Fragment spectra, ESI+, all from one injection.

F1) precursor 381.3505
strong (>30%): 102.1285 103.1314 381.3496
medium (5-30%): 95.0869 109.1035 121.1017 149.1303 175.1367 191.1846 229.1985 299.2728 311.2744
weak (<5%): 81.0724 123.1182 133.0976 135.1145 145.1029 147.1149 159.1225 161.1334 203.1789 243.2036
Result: Small ions: 121.1017 C9H13+, 102.1285 C6H16N+. No formula scored well. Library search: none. Elutes at 650 s.

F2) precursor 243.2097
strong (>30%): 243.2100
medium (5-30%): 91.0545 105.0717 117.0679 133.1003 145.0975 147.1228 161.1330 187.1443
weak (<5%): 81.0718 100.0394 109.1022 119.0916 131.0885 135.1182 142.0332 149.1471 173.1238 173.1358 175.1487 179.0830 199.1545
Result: The ion is C18H27+. A better scan would help confirm this. Elutes at 655 s.

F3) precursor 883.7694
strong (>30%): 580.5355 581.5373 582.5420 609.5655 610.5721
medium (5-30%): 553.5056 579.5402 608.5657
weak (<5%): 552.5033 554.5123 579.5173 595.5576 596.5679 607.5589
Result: Tentative composition C55H104NaO6+. This ion alone may not settle the call. Elutes at 658 s.

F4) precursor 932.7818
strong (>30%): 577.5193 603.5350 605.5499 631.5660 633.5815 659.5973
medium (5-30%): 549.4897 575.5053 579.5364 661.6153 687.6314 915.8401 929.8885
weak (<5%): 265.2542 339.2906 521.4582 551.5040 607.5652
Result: Tentative composition C57H106NO8+. Elutes at 662 s.
Peak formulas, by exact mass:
265.2542 = C18H33O+
549.4897 = C35H65O4+
575.5053 = C37H67O4+
577.5193 = C37H69O4+
579.5364 = C37H71O4+
603.5350 = C39H71O4+
605.5499 = C39H73O4+
607.5652 = C39H75O4+
631.5660 = C41H75O4+
633.5815 = C41H77O4+
659.5973 = C43H79O4+
661.6153 = C43H81O4+
687.6314 = C45H83O4+

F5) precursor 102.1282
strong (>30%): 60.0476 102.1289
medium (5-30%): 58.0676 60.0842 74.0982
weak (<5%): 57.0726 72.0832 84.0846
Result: Tentative composition C6H16N+. Elutes at 673 s.

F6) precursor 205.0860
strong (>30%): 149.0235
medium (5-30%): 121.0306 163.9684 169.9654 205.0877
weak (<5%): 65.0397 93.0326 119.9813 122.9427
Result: [M+H-H2O]+ of C12H14O4; probably Monobutyl phthalate, CCCCOC(=O)c1ccccc1C(=O)O or a near isomer. Likely class: Benzene and substituted derivatives. Elutes at 686 s.
Structure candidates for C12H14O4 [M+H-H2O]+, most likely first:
0.39 Monobutyl phthalate, CCCCOC(=O)c1ccccc1C(=O)O
0.61 not listed
Peak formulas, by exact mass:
149.0235 = C8H5O3+ loss of C4H8
205.0877 = precursor

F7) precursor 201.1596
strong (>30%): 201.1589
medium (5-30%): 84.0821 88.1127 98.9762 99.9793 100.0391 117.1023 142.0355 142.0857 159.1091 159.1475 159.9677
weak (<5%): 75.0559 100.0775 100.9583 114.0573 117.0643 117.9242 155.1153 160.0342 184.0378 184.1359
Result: Tentative composition C10H21N2O2+. The call may need more than this one scan. Elutes at 722 s.

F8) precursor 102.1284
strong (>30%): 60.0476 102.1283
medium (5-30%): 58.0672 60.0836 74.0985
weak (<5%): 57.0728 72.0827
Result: Tentative composition C6H16N+. Some main peaks are unassigned, so the spectrum may be mixed. Elutes at 724 s.

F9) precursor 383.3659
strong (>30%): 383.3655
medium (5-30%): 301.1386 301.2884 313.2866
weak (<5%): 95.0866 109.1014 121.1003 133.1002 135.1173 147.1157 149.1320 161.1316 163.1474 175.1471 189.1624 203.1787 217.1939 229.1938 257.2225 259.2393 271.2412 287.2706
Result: Small ions: 149.1320 C11H17+, 135.1173 C10H15+, 109.1014 C8H13+, 95.0866 C7H11+. No formula scored well. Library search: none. Elutes at 732 s.

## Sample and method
Source: Homo sapiens
This injection: treatment: oleic acid 200 uM; genotype: GCKR wild-type overexpression; time: 24 h; material: cultured hepatoma cells; method: positive mode QTOF lipidomics; strain: HuH-7 Lok; medium: delipidated serum DMEM
Data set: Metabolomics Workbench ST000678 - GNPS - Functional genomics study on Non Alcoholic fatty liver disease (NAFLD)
